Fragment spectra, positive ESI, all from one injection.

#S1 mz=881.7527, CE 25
• peak(881.7534, 100) C55H102NaO6+ precursor
• peak(577.5153, 7) C35H70NaO4+
• peak(599.5038, 6)
• peak(625.5195, 5) C39H70NaO4+
• peak(441.2323, 3)
• peak(97.9704, 3)
• peak(110.9503, 2)
• peak(262.0147, 2)
• peak(144.9219, 2)
• peak(338.1810, 2)
Annotation: C55H102NaO6+; most likely C55H102O6 as [M+Na]+. No structure assigned. Likely class: Glycerolipids. This scan alone may not settle the call. Retention time: 0.6 min.

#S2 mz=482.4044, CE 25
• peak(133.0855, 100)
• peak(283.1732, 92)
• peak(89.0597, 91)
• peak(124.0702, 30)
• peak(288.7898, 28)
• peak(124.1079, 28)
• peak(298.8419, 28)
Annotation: The ion is C25H56NO7+. This scan alone may not settle the call. Retention time: 0.7 min.

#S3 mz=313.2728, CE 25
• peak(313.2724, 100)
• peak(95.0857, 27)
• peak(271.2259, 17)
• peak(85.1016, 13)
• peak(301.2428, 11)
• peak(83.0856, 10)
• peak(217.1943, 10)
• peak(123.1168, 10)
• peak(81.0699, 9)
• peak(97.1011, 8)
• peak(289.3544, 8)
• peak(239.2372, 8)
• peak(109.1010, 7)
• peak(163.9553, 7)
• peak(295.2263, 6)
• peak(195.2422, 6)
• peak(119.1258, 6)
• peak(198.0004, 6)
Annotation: Small ions: 123.1168 C9H15+, 109.1010 C8H13+, 97.1011 C7H13+, 95.0857 C7H11+, 85.1016 C6H13+, 83.0856 C6H11+, 81.0699 C6H9+. Formula: undetermined. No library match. Retention time: 0.8 min.

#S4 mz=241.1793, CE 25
• peak(102.1278, 100)
• peak(223.1687, 62) C14H23O2+ loss of H2O
• peak(121.1008, 30) C9H13+
• peak(113.0960, 28) C7H13O+
• peak(95.0858, 25) C7H11+
• peak(205.1224, 23)
• peak(109.1009, 23) C8H13+
• peak(81.0703, 22) C6H9+
• peak(85.0647, 22) C5H9O+
• peak(135.1164, 22) C10H15+
• peak(187.1477, 21) C14H19+ loss of 3 H2O
• peak(85.1012, 21) C6H13+
• peak(205.1574, 20)
• peak(144.9030, 19)
• peak(127.1112, 18) C8H15O+
• peak(147.9380, 17)
• peak(163.1471, 17)
• peak(93.0700, 16) C7H9+
• peak(223.0950, 16)
• peak(227.9776, 13)
Annotation: The ion is C14H25O3+. The spectrum may be mixed. Retention time: 0.6 min.

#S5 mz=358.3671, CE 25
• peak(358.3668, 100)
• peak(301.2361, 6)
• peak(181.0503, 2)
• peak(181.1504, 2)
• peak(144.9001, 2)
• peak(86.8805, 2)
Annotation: Tentative composition C22H48NO2+. Retention time: 0.7 min.

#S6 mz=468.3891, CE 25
• peak(89.0601, 100)
• peak(283.1744, 89) C12H27O7+
• peak(133.0855, 68)
• peak(301.2288, 56)
• peak(161.0466, 36)
Annotation: C24H54NO7+; most likely C24H50O7 as [M+NH4]+. No structure assigned. Retention time: 0.6 min.
Candidates for C24H50O7 [M+NH4]+, with the chance of each: Hexaethylene glycol monododecyl ether, CCCCCCCCCCCCOCCOCCOCCOCCOCCOCCO 0.33; other 0.67

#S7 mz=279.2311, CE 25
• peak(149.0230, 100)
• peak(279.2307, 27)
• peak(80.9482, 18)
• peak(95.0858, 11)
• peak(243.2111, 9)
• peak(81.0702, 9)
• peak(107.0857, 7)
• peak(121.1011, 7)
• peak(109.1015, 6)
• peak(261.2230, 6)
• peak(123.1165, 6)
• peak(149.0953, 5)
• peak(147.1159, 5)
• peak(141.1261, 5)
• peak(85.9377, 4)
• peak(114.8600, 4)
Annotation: The ion is C18H31O2+. The spectrum may be mixed. Retention time: 0.7 min.

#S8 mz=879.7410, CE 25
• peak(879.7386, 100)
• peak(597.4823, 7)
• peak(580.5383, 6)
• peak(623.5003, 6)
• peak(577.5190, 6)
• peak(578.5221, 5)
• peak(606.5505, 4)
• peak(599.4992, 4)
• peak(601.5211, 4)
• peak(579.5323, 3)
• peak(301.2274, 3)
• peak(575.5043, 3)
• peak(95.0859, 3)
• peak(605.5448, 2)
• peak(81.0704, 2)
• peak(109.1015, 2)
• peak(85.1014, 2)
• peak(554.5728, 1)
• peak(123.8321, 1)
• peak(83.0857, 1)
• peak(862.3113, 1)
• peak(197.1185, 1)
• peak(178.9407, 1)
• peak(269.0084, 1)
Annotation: The ion is C55H100NaO6+. This scan alone may not settle the call. Retention time: 0.7 min.

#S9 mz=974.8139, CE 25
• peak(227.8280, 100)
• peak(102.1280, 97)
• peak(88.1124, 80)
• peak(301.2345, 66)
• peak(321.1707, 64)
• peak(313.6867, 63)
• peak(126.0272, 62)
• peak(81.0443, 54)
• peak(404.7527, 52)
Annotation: Tentative composition C63H108NO6+. Retention time: 0.9 min.

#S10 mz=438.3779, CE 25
• peak(239.1487, 100) C10H23O6+
• peak(89.0602, 76)
• peak(133.0860, 68)
• peak(227.8316, 56)
• peak(327.7440, 28)
• peak(301.2127, 27)
• peak(293.6855, 27)
• peak(301.2469, 25)
• peak(144.9039, 25)
Annotation: Tentative composition C23H52NO6+. Likely class: Organooxygen compounds. Retention time: 0.7 min.
Candidates for C23H48O6 [M+NH4]+, with the chance of each: 2-[2-[2-[2-(2-tridecoxyethoxy)ethoxy]ethoxy]ethoxy]ethanol, CCCCCCCCCCCCCOCCOCCOCCOCCOCCO 0.16; CCCCCCCCCC(CCC)OCCOCCOCCOCCOCCO 0.04; other 0.80

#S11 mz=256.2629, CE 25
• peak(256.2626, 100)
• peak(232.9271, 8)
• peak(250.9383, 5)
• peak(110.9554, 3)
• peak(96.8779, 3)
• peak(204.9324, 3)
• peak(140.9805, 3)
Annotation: Tentative composition C16H34NO+. The call may need more than this one scan. Retention time: 0.7 min.

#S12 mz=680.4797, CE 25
• peak(551.3273, 100) C34H48O4P+
• peak(607.3901, 90) C38H56O4P+ loss of C4H11N
• peak(495.2649, 77) C30H40O4P+
• peak(663.4532, 54) C42H64O4P+ loss of NH3
• peak(301.2251, 10)
• peak(439.2040, 9) C26H32O4P+
• peak(536.2932, 8)
• peak(403.0374, 7)
• peak(409.1091, 7)
• peak(405.7318, 7)
• peak(110.9459, 6)
• peak(153.9975, 6)
Annotation: [M+NH4]+ of C42H63O4P; probably Tris(2,4-di-tert-butylphenyl)phosphate, CC(C)(C)c1ccc(OP(=O)(Oc2ccc(C(C)(C)C)cc2C(C)(C)C)Oc2ccc(C(C)(C)C)cc2C(C)(C)C)c(C(C)(C)C)c1 or a near isomer. Retention time: 0.6 min.
Candidates for C42H63O4P [M+NH4]+, with the chance of each: Tris(2,4-di-tert-butylphenyl)phosphate, CC(C)(C)c1ccc(OP(=O)(Oc2ccc(C(C)(C)C)cc2C(C)(C)C)Oc2ccc(C(C)(C)C)cc2C(C)(C)C)c(C(C)(C)C)c1 0.35; tris(3,5-ditert-butylphenyl) phosphate, CC(C)(C)c1cc(OP(=O)(Oc2cc(C(C)(C)C)cc(C(C)(C)C)c2)Oc2cc(C(C)(C)C)cc(C(C)(C)C)c2)cc(C(C)(C)C)c1 0.04; other 0.61

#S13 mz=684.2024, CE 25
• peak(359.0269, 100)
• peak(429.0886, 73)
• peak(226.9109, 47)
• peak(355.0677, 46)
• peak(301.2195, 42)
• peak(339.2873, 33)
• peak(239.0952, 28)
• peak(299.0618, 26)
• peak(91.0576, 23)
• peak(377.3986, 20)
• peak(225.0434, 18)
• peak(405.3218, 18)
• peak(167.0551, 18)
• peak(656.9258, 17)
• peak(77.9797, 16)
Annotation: Reads as siloxane background ion. Retention time: 0.9 min.

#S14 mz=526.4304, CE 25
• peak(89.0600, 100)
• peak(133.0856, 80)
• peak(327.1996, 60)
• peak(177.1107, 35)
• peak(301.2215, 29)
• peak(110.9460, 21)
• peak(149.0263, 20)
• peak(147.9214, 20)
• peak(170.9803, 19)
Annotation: The ion is C27H60NO8+. This scan alone may not settle the call. Retention time: 0.8 min.

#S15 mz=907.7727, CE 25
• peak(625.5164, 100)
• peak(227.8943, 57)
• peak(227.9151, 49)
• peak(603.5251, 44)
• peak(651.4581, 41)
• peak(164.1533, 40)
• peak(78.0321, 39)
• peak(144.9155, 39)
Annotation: The ion is C57H104NaO6+. Another ion of the same compound would help confirm this. The spectrum may be mixed. Retention time: 0.7 min.

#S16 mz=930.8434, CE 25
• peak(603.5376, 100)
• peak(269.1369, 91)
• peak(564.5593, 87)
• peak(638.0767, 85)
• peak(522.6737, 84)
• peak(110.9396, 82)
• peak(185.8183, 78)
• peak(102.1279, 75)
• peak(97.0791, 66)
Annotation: Tentative composition C59H112NO6+. Retention time: 0.7 min.

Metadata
Sample origin: Mus musculus
Mass spectrometer: Thermo Q Exactive Plus Orbitrap
This injection: treatment: 24 h fasting then N-acetylcysteine; material: liver; time: 3 h NAC; genotype: wild type; method: positive mode, reversed phase C18; chromatography: Reversed phase; ACQUITY UPLC CSH C18 (100 x 2.1mm,1.7um)
Project: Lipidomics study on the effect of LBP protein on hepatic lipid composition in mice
